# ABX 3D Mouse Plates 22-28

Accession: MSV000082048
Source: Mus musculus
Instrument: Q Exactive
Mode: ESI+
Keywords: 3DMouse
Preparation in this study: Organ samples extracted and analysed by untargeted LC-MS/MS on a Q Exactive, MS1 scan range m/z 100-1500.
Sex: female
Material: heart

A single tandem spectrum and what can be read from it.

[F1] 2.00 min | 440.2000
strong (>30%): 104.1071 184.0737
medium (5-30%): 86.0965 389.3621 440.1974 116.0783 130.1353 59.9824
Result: Low-mass fragments fit 104.1071 C5H14NO+, 86.0965 C5H12N+. Commonly read as 104.1071 (choline), though other structures fit.
